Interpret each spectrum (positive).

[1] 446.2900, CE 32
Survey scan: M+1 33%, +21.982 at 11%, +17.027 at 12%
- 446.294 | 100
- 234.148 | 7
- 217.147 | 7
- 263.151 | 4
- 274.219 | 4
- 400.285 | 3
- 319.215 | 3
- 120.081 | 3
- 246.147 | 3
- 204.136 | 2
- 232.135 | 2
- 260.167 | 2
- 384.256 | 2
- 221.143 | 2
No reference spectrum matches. No confident formula. Mass differences fit CH2O2 to 400.285. Small ions: 120.081 C8H10N+. Elutes at 10.6 min.

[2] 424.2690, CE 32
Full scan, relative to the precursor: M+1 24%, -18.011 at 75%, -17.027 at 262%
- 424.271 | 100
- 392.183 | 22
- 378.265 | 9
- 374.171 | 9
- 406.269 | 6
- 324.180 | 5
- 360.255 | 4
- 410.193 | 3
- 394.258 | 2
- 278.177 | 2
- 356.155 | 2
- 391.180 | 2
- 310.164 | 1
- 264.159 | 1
Ion formula C23H38NO6+; adduct and structure open. A better scan would help confirm this. Elutes at 10.6 min.

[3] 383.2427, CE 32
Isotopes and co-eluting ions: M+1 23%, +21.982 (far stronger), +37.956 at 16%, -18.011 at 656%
- 315.195 | 100 "C20H27O3+ (CH8O3 lost)"
- 333.205 | 50 "C20H29O4+ (CH6O2 lost)"
- 297.184 | 34
- 81.070 | 18 "C6H9+"
- 99.081 | 17 "C6H11O+"
- 351.216 | 15 "C20H31O5+ (CH4O lost)"
- 217.123 | 14
- 279.175 | 13 "C20H23O+"
- 213.129 | 12
- 201.130 | 11
- 231.141 | 9
- 95.086 | 9 "C7H11+"
- 199.111 | 9 "C14H15O+"
- 67.054 | 8 "C5H7+"
Likely formula C21H34O6 ([M+H]+, ion C21H35O6+). Elutes at 10.6 min.

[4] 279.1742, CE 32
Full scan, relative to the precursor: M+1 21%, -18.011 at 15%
- 279.175 | 100 "C20H23O+ precursor"
- 261.164 | 14 "C20H21+ (H2O lost)"
- 149.023 | 8
- 195.117 | 6 "C15H15+ (C5H8O lost)"
- 223.111 | 6 "C16H15O+ (C4H8 lost)"
- 181.100 | 5 "C14H13+ (C6H10O lost)"
- 167.085 | 5 "C13H11+"
- 219.117 | 4 "C17H15+ (C3H8O lost)"
- 235.150 | 4
- 205.103 | 4
- 169.102 | 4 "C13H13+"
- 237.126 | 4
- 209.098 | 3
- 251.181 | 3
A weak lead: FA 20:8, C20H24O2, [M+H-H2O]+. Elutes at 10.6 min.

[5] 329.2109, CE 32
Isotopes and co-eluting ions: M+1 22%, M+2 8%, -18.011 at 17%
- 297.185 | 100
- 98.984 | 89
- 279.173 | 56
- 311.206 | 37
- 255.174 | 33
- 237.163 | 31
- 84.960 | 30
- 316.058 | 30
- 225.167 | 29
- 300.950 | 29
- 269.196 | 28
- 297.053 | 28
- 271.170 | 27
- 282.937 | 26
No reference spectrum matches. No confident formula. Mass differences fit CH4O to 297.185. Elutes at 10.6 min.

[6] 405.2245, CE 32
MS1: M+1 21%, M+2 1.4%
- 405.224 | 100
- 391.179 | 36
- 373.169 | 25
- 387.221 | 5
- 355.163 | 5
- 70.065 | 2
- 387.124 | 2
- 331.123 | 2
Ion formula probably C21H34NaO6+. A better scan would help confirm this. Elutes at 10.6 min.

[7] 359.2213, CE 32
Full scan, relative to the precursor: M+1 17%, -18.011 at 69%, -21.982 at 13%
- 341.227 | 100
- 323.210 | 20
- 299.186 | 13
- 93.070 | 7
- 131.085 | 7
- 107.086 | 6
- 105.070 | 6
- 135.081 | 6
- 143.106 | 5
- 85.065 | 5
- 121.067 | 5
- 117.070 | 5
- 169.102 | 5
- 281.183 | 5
Ion formula C22H31O4+; adduct and structure open. A better scan would help confirm this. Elutes at 10.6 min.

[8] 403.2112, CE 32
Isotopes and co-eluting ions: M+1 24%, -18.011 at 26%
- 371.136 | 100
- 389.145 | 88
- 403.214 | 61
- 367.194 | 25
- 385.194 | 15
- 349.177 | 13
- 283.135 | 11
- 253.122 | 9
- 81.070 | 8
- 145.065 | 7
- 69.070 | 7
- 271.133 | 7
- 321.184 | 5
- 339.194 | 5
Ion formula C23H31O6+; adduct and structure open. This ion alone may not settle the call. Some main peaks are unassigned, so the spectrum may be mixed. Elutes at 10.6 min.

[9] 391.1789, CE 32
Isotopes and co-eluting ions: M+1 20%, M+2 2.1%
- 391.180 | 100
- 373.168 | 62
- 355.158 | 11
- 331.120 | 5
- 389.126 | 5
Likely metal adduct ion. Elutes at 10.6 min.

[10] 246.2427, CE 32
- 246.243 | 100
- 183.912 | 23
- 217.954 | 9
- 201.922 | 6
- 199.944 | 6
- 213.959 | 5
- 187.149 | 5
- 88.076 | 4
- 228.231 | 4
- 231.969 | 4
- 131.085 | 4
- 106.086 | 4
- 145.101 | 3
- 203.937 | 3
Ion formula C14H32NO2+; adduct and structure open. Elutes at 10.6 min.

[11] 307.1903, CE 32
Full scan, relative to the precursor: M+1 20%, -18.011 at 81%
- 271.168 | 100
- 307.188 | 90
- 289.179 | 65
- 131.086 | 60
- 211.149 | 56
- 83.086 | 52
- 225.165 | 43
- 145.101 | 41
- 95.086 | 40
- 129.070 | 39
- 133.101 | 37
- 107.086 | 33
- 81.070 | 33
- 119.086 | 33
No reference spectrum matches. No confident formula. Mass differences fit H2O to 289.179, 2 H2O to 271.168. Small ions: 145.101 C11H13+, 133.101 C10H13+, 131.086 C10H11+, 129.070 C10H9+, 107.086 C8H11+, 95.086 C7H11+, 83.086 C6H11+, 81.070 C6H9+. Elutes at 10.7 min.

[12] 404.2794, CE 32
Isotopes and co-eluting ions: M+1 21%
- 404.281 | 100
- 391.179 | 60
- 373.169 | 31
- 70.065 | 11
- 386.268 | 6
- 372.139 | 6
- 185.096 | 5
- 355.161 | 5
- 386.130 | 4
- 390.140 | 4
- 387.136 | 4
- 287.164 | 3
Ion formula probably C24H38NO4+. This ion alone may not settle the call. Elutes at 10.7 min.

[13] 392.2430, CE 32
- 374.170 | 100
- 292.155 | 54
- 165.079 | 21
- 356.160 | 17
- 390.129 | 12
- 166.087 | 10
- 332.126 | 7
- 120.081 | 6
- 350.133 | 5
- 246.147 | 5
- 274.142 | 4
Ion formula C22H34NO5+; adduct and structure open. This ion alone may not settle the call. The spectrum may be mixed. Elutes at 10.7 min.

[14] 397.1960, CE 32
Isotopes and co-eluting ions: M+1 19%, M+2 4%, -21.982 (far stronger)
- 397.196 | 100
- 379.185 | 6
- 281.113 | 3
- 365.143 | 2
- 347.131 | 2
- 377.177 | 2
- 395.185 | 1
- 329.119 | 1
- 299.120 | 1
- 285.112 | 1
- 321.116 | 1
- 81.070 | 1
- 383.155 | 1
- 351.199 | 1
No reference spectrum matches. No confident formula. Mass differences fit H2O to 379.185. Small ions: 81.070 C6H9+. Elutes at 10.7 min.

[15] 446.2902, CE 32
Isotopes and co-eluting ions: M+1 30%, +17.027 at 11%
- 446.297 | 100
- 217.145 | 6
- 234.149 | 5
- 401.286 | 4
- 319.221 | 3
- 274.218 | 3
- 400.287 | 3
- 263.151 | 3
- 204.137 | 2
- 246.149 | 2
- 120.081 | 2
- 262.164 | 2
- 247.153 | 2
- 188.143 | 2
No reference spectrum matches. No confident formula. Small ions: 120.081 C8H10N+. Elutes at 10.7 min.

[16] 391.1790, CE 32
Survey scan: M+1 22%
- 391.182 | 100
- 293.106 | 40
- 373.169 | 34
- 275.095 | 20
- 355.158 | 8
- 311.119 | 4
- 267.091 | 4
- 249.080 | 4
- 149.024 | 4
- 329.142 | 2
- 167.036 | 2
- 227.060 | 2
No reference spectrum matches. Candidate ion formulas, none certain: C19H24FN4O4+, score 0.26. Mass differences fit H2O to 373.169, 2 H2O to 355.158. Elutes at 10.7 min.

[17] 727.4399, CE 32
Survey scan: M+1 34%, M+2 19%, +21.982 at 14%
- 375.214 | 100 "C20H32NaO5+"
Ion formula probably C40H64NaO10+. Elutes at 10.7 min.

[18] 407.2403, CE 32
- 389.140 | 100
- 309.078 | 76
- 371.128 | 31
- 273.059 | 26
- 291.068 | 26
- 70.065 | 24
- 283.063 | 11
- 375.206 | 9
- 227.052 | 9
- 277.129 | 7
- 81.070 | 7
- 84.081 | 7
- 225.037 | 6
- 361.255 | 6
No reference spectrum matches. No confident formula. Small ions: 84.081 C5H10N+, 81.070 C6H9+, 70.065 C4H8N+. The spectrum may be mixed. Elutes at 10.7 min.

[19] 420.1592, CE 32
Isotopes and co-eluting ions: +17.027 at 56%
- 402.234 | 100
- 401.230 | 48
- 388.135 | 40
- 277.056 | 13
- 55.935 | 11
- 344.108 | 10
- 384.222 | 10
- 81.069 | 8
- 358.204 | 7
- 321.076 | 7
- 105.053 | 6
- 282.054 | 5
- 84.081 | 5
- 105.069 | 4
Reads as iron adduct ion (FeC18H35NO4Cl+). A better scan would help confirm this. Elutes at 10.7 min.

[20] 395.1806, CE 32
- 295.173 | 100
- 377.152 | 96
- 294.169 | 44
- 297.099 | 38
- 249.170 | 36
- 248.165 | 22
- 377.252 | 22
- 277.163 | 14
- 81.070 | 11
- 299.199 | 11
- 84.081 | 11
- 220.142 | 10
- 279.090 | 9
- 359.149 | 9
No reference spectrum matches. No confident formula. Small ions: 84.081 C5H10N+, 81.070 C6H9+. The spectrum may be mixed. Elutes at 10.7 min.

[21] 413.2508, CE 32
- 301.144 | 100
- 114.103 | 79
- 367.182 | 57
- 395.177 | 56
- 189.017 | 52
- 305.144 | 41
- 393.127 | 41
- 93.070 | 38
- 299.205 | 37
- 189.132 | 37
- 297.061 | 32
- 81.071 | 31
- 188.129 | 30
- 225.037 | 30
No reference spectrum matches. No confident formula. Small ions: 114.103 C5H12N3+, 93.070 C7H9+. The spectrum may be mixed. Elutes at 10.7 min.

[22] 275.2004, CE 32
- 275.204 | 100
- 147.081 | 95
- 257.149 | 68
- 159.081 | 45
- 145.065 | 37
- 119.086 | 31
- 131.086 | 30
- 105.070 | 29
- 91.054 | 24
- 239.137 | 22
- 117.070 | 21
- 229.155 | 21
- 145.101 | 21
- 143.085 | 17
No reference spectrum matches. No confident formula. Small ions: 145.101 C11H13+, 143.085 C11H11+, 131.086 C10H11+, 119.086 C9H11+, 117.070 C9H9+, 105.070 C8H9+, 91.054 C7H7+. The spectrum may be mixed. Elutes at 10.7 min.

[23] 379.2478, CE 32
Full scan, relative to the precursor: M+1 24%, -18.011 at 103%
- 343.229 | 100
- 325.217 | 81 "C22H29O2+ (3 H2O lost)"
- 81.070 | 60 "C6H9+"
- 99.081 | 55 "C6H11O+"
- 377.188 | 47
- 307.207 | 42 "C22H27O+ (H8O4 lost)"
- 131.086 | 39 "C10H11+"
- 95.086 | 38 "C7H11+"
- 145.101 | 35 "C11H13+"
- 183.117 | 33 "C14H15+"
- 171.116 | 32 "C13H15+"
- 169.100 | 31 "C13H13+"
- 137.059 | 28 "C8H9O2+"
- 109.064 | 27 "C7H9O+"
Ion formula C22H35O5+; adduct and structure open. Elutes at 10.7 min.

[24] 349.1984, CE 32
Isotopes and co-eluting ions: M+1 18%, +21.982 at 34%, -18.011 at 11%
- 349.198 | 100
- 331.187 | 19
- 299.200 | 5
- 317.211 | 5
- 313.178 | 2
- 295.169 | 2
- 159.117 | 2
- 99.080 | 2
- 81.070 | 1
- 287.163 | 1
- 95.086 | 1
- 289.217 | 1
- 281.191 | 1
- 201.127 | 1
Likely formula C18H30O5 ([M+Na]+, ion C18H30NaO5+). Elutes at 10.7 min.

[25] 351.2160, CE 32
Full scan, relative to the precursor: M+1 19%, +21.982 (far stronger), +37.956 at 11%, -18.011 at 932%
- 351.215 | 100 "C20H31O5+ precursor"
- 315.196 | 69 "C20H27O3+ (2 H2O lost)"
- 333.205 | 67 "C20H29O4+ (H2O lost)"
- 297.185 | 27 "C20H25O2+ (3 H2O lost)"
- 185.096 | 13 "C13H13O+"
- 81.070 | 10 "C6H9+"
- 218.872 | 9
- 279.177 | 9
- 231.140 | 9
- 217.123 | 9 "C14H17O2+"
- 201.129 | 7
- 69.070 | 7 "C5H9+"
- 220.884 | 7
- 143.087 | 6
Likely formula C20H30O5 ([M+H]+, ion C20H31O5+). Elutes at 10.7 min.
Structure candidates for C20H30O5 [M+H]+, most likely first: 0.12 19-hydroxy-PGB2, CC(O)CCCC(O)C=CC1=C(CC=CCCCC(=O)O)C(=O)CC1 | 0.88 none of these

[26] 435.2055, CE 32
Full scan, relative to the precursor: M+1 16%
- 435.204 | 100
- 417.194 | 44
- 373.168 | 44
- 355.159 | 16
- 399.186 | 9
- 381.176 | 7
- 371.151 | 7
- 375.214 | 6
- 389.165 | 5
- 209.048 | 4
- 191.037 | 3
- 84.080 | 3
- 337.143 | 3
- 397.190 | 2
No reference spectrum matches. No confident formula. Mass differences fit H2O to 417.194, C2H6O to 389.165. Small ions: 84.080 C5H10N+. Elutes at 10.7 min.

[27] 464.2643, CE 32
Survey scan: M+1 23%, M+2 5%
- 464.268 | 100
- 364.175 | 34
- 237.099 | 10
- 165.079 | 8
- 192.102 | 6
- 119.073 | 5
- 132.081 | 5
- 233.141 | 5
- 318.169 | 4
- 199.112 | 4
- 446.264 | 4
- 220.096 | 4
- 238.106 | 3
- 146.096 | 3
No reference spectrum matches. Candidate ion formulas, none certain: C25H38NO7+, score 0.85. Under C25H38NO7+: assigned ions: 364.175 C19H26NO6+, 220.096 C12H14NO3+, 199.112 C14H15O+, 192.102 C11H14NO2+. Elutes at 10.7 min.

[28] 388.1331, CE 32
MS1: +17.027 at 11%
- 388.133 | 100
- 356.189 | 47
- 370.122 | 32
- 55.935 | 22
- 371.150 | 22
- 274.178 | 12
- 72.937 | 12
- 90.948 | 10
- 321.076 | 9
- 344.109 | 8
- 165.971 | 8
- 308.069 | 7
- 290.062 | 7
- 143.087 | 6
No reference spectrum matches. No confident formula. Mass differences fit H2O to 370.122. Elutes at 10.7 min.

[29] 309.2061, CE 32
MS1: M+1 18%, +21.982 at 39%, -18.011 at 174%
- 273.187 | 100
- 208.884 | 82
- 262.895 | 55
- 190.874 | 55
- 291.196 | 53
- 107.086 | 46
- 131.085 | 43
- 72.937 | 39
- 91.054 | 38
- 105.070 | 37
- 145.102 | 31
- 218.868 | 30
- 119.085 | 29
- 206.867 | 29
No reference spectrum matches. No confident formula. Mass differences fit H2O to 291.196. Small ions: 145.102 C11H13+, 131.085 C10H11+, 119.085 C9H11+, 107.086 C8H11+, 105.070 C8H9+, 91.054 C7H7+. Elutes at 10.7 min.

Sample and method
Organism or sample type: Homo sapiens
Mass spectrometer: Thermo Q Exactive HF-X Orbitrap
Run details: birth outcome: Live birth; material: seminal plasma; clinical group: normal semen quality; seminal quality: NSQ
Data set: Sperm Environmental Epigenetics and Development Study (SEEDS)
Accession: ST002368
